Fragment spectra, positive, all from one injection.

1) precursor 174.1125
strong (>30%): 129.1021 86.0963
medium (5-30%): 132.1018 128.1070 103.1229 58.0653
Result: Losses from the precursor: C2H2O to 132.1018, CH2O2 to 128.1070. Ion C8H16NO3+, likely [M+H]+ of C8H15NO3; structure open. Retention time: 4.1 min.
Structure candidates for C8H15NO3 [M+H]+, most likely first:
46% N-acetyl-l-leucine, CC(=O)NC(CC(C)C)C(=O)O
9% N-Acetyl-allo-isoleucine, CCC(C)C(NC(C)=O)C(=O)O
5% N-acetyl-d-norleucine, CCCCC(NC(C)=O)C(=O)O
40% none of these

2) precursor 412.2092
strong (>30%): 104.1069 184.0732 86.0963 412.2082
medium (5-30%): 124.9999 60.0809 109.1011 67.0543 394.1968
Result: Fragment formulas: 184.0732 C5H15NO4P+, 124.9999 C2H6O4P+, 109.1011 C8H13+, 104.1069 C5H14NO+, 86.0963 C5H12N+, 60.0809 C3H10N+. A weak lead: LPC 9:1;O, C17H34NO8P, [M+H]+. Retention time: 4.1 min.

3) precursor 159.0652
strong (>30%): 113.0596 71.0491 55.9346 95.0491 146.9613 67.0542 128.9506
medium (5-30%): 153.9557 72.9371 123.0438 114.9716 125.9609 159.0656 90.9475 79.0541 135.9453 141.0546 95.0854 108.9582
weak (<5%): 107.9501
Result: Losses from the precursor: H2O to 141.0546, 2 H2O to 123.0438, CH2O2 to 113.0596, CH2O2 + H2O to 95.0491. Peaks explained: 113.0596 C6H9O2+, 95.0491 C6H7O+, 71.0491 C4H7O+. Ion C7H11O4+, likely [M+H]+ of C7H10O4; structure open. Retention time: 4.1 min.

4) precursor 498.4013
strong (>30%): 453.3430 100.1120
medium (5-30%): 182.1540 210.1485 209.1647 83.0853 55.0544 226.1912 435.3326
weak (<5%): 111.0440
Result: Losses from the precursor: C2H7N to 453.3430. Fragments with one fitting formula: 100.1120 C6H14N+, 83.0853 C6H11+, 55.0544 C4H7+. Retention time: 4.3 min.

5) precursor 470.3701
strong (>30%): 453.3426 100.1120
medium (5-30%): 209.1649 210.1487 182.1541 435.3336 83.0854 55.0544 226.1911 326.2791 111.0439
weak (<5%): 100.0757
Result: Losses from the precursor: NH3 to 453.3426, H2O + NH3 to 435.3336. Assigned ions: 453.3426 C24H45N4O4+, 210.1487 C12H20NO2+, 209.1649 C12H21N2O+, 100.1120 C6H14N+. [M+NH4]+ of C24H44N4O4; best candidate, uncertain: O=C1CCCCC(=O)NCCCCCCNC(=O)CCCCC(=O)NCCCCCCN1. Retention time: 4.3 min.
Structure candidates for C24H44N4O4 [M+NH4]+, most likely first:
66% O=C1CCCCC(=O)NCCCCCCNC(=O)CCCCC(=O)NCCCCCCN1
34% none of these

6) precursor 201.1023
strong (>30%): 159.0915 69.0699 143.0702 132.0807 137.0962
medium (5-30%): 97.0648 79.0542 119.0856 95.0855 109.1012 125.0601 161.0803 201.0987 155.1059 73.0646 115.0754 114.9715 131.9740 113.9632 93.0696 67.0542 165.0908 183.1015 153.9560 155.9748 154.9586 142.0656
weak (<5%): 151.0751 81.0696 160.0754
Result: Losses from the precursor: C2H2O to 159.0915. The ion is C12H13N2O+. This scan alone may not settle the call. Retention time: 4.3 min.

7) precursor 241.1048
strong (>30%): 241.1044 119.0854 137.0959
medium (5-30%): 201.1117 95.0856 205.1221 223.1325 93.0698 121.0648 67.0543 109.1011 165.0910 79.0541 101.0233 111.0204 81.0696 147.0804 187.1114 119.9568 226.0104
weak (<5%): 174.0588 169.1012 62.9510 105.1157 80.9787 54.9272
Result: Ion C10H18NaO5+, likely [M+Na]+ of C10H18O5; structure open. Another ion of the same compound would help confirm this. Retention time: 4.3 min.

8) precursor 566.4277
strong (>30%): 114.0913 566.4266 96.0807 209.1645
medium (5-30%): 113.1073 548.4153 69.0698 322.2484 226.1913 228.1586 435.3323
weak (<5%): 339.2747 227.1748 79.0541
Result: Fragment formulas: 209.1645 C12H21N2O+, 114.0913 C6H12NO+, 96.0807 C6H10N+. Best ion formula, uncertain: C30H56N5O5+. Likely class: Lactams. Retention time: 4.3 min.
Structure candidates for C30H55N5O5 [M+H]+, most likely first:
48% O=C1CCCCCNC(=O)CCCCCNC(=O)CCCCCNC(=O)CCCCCNC(=O)CCCCCN1
52% none of these

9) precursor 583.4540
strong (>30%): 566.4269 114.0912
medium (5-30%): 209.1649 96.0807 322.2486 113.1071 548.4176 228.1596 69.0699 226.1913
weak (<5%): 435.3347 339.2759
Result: Losses from the precursor: NH3 to 566.4269. Fragments: 566.4269 C30H56N5O5+, 209.1649 C12H21N2O+, 114.0912 C6H12NO+. Ion C30H59N6O5+, likely [M+NH4]+ of C30H55N5O5; structure open. Retention time: 4.3 min.
Structure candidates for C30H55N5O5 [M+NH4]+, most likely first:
49% O=C1CCCCCNC(=O)CCCCCNC(=O)CCCCCNC(=O)CCCCCNC(=O)CCCCCN1
51% none of these

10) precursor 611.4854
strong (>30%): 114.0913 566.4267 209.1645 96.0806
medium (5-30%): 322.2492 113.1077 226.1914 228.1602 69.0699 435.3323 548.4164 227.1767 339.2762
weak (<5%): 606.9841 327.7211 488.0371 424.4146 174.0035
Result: Losses from the precursor: C2H7N to 566.4267. Fragments with one fitting formula: 114.0913 C6H12NO+, 113.1077 C6H13N2+, 96.0806 C6H10N+, 69.0699 C5H9+. Retention time: 4.3 min.

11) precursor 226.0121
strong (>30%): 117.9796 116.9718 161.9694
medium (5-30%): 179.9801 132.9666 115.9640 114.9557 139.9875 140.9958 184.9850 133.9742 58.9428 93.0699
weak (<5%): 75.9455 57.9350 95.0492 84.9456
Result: Reads as inorganic or metal-containing ion. Retention time: 4.4 min.

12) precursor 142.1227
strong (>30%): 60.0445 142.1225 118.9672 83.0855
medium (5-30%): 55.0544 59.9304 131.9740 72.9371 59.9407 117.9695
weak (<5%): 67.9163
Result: Main product ions: 83.0855 C6H11+, 60.0445 C2H6NO+, 55.0544 C4H7+. Ion C8H16NO+, likely [M+H]+ of C8H15NO; structure open. Retention time: 4.4 min.
Structure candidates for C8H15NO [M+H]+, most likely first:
49% N-Cyclohexylacetamide, CC(=O)NC1CCCCC1
51% none of these

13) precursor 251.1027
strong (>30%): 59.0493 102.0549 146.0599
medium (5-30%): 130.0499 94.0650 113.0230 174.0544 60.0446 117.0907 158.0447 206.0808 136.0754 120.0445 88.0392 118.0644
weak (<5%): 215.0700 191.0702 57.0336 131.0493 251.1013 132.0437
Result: Losses from the precursor: CH3NO to 206.0808. Fragment formulas: 146.0599 C9H8NO+, 130.0499 C5H8NO3+, 113.0230 C5H5O3+, 102.0549 C4H8NO2+, 94.0650 C6H8N+, 59.0493 C3H7O+. Ion C12H15N2O4+, likely [M+H]+ of C12H14N2O4; structure open. Retention time: 4.5 min.
Structure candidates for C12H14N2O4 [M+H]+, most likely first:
49% methyl 4-(2-aminophenyl)-2-formamido-4-oxobutanoate, COC(=O)C(CC(=O)c1ccccc1N)NC=O
4% 2-acetamido-4-(2-aminophenyl)-4-oxobutanoic acid, CC(=O)NC(CC(=O)c1ccccc1N)C(=O)O
47% none of these

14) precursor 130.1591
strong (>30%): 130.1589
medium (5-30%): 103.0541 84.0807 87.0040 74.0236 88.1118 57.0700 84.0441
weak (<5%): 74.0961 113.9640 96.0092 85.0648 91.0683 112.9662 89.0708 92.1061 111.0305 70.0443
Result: Losses from the precursor: C3H6 to 88.1118, C4H8 to 74.0961. Fragment formulas: 88.1118 C5H14N+, 74.0961 C4H12N+, 57.0700 C4H9+. Best ion formula, uncertain: C8H20N+. Retention time: 4.5 min.

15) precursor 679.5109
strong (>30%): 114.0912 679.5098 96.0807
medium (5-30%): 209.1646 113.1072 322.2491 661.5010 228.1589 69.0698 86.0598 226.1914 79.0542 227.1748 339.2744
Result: Losses from the precursor: H2O to 661.5010. Peaks explained: 209.1646 C12H21N2O+, 114.0912 C6H12NO+, 96.0807 C6H10N+. [M+H]+ of C36H66N6O6, probably O=C1CCCCCNC(=O)CCCCCNC(=O)CCCCCNC(=O)CCCCCNC(=O)CCCCCNC(=O)CCCCCN1. Likely class: Lactams. Retention time: 4.5 min.
Structure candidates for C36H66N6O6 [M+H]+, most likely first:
74% O=C1CCCCCNC(=O)CCCCCNC(=O)CCCCCNC(=O)CCCCCNC(=O)CCCCCNC(=O)CCCCCN1
26% none of these

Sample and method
Species: Mus musculus
Acquired on: Q Exactive
Sample metadata: extract: 70% methanol; material: blood serum; genotype: wild type
Study: BAAT knockout mouse metabolome
Tags: Mouse, bile acid, BAAT
MassIVE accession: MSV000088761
